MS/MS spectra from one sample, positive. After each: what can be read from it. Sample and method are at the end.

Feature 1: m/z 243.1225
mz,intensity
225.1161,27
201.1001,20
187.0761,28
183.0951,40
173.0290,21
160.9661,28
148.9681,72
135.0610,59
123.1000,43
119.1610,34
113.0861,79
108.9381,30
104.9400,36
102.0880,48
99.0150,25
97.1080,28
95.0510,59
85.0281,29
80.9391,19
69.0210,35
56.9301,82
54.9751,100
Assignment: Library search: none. No formula scored well. tR 51.2 min.

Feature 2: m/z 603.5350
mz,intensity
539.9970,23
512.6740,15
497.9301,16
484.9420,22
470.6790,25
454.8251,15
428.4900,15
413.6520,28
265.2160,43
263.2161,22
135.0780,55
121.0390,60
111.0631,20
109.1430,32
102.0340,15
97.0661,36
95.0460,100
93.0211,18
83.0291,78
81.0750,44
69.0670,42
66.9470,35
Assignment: Best ion formula, uncertain: C39H71O4+. tR 51.2 min.

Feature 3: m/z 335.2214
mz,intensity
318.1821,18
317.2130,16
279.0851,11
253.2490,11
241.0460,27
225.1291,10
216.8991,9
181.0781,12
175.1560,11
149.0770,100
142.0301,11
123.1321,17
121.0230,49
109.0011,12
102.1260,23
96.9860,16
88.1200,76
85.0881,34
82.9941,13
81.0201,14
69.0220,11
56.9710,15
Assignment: Best ion formula, uncertain: C20H31O4+. tR 51.2 min.

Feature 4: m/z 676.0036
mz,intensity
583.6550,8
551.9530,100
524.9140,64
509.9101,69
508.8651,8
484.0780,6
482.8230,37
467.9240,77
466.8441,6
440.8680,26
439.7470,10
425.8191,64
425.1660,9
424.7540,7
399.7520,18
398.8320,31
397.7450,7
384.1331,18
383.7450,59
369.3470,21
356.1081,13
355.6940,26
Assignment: Likely inorganic or metal-containing ion. tR 51.2 min.

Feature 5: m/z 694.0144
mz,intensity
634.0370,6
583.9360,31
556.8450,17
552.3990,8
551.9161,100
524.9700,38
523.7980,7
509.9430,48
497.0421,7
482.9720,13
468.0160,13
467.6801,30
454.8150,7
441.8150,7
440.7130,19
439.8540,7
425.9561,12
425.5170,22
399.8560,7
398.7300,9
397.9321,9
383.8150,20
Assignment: Likely inorganic or metal-containing ion. tR 51.2 min.

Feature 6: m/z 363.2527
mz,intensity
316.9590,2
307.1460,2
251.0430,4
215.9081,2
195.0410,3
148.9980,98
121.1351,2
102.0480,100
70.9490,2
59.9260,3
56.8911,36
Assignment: Best ion formula, uncertain: C22H35O4+. This scan alone may not settle the call. Much of the strong signal is not assigned to this ion. tR 51.2 min.

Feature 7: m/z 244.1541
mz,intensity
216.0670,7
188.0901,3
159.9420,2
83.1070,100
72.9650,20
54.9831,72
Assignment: Best ion formula, uncertain: C12H22NO4+. This scan alone may not settle the call. Much of the strong signal is not assigned to this ion. tR 51.2 min.

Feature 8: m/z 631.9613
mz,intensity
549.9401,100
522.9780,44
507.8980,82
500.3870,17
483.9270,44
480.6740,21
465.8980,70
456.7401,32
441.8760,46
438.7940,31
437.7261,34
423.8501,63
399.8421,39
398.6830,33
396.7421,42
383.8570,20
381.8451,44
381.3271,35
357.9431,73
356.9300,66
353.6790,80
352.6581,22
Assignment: Likely inorganic or metal-containing ion. tR 51.2 min.

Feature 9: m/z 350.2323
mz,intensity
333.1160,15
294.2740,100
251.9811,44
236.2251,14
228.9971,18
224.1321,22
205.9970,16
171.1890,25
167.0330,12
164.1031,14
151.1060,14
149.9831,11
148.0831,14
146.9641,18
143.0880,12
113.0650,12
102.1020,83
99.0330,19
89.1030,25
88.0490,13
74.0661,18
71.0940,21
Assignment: Best ion formula, uncertain: C20H32NO4+. This scan alone may not settle the call. Much of the strong signal is not assigned to this ion. tR 51.2 min.

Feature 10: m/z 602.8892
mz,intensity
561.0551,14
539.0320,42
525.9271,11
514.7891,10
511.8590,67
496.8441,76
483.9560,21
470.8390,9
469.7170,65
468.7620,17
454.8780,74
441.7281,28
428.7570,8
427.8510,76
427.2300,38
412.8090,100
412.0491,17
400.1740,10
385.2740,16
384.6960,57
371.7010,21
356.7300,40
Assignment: Likely inorganic or metal-containing ion. tR 51.2 min.

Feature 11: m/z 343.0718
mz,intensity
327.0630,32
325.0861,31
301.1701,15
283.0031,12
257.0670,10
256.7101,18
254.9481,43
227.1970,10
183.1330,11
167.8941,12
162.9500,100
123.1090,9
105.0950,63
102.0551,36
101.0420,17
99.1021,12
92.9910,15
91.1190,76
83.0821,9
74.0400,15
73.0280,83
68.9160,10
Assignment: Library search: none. No formula scored well. tR 51.2 min.

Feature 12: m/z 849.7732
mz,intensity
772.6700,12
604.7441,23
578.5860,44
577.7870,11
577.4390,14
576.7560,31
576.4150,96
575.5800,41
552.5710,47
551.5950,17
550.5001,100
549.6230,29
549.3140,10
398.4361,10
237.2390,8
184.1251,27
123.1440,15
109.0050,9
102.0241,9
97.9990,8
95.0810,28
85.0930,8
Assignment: Best ion formula, uncertain: C53H102NO6+. The selected precursor is its M+1 isotope peak. tR 51.2 min.

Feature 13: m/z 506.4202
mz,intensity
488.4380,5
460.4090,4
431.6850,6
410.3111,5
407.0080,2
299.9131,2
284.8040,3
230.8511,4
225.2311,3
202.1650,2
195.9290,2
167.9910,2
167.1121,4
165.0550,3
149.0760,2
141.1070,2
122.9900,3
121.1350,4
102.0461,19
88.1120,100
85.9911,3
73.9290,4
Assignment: Best ion formula, uncertain: C31H56NO4+. tR 51.2 min.
Peak formulas, by exact mass: 88.1120 C5H14N+ | 102.0461 C8H6+•

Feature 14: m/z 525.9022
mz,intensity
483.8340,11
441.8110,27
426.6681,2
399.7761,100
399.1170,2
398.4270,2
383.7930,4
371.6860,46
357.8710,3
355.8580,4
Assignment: Likely inorganic or metal-containing ion. tR 51.2 min.

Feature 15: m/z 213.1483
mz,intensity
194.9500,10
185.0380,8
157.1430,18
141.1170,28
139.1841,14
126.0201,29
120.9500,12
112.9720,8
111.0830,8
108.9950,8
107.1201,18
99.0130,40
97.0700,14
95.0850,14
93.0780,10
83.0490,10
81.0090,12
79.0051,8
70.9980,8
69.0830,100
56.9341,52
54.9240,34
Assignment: Best ion formula, uncertain: C12H21O3+. Much of the strong signal is not assigned to this ion. tR 51.2 min.

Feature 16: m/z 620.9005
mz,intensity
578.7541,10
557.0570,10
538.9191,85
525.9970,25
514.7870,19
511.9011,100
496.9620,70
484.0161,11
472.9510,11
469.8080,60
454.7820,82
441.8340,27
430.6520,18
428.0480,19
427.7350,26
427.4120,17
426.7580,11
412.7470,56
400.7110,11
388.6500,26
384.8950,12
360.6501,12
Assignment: Likely inorganic or metal-containing ion. tR 51.2 min.

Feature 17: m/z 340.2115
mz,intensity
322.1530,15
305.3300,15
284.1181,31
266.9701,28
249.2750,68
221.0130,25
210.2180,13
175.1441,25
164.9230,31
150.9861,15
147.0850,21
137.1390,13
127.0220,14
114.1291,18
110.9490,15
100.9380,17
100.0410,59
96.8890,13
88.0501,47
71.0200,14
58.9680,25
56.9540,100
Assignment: Best ion formula, uncertain: C18H30NO5+. This scan alone may not settle the call. tR 51.2 min.

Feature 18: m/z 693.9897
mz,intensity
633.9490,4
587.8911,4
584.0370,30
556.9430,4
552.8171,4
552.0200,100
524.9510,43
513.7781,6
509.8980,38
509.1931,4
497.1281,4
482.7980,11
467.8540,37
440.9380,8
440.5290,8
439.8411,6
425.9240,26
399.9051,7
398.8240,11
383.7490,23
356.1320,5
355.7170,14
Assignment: Likely inorganic or metal-containing ion. tR 51.3 min.

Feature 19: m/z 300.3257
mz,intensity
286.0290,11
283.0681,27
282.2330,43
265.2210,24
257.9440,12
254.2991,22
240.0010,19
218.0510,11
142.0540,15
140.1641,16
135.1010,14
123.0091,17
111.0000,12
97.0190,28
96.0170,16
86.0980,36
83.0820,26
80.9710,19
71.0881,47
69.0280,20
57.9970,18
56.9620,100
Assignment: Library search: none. No formula scored well. tR 51.3 min.

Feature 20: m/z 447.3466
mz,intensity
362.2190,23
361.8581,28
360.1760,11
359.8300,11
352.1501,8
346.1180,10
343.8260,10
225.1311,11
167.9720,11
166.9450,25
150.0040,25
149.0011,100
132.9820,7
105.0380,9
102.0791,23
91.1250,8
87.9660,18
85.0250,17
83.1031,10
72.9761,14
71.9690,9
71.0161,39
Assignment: Best ion formula, uncertain: C28H47O4+. Much of the strong signal is not assigned to this ion. tR 51.3 min.

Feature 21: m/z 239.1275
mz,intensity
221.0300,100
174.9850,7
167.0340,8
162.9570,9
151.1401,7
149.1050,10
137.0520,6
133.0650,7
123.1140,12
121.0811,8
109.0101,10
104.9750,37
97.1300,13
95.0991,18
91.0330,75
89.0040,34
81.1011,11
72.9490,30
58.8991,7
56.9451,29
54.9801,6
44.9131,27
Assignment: Best ion formula, uncertain: C13H19O4+. This scan alone may not settle the call. Much of the strong signal is not assigned to this ion. tR 51.3 min.

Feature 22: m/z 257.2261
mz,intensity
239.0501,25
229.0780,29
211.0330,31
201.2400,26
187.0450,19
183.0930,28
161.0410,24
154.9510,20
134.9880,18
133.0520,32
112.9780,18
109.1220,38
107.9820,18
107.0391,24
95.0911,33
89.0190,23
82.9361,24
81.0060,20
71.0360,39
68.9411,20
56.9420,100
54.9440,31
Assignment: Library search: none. No formula scored well. tR 51.3 min.

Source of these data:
Source: Homo sapiens
Acquired on: Orbitrap Eclipse
Method: MS/MS in quadrupole linear ion trap
Material: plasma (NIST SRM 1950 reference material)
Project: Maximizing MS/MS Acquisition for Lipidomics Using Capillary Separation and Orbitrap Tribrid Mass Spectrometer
Keywords: lipidomics, nanoLC, tribrid instrument
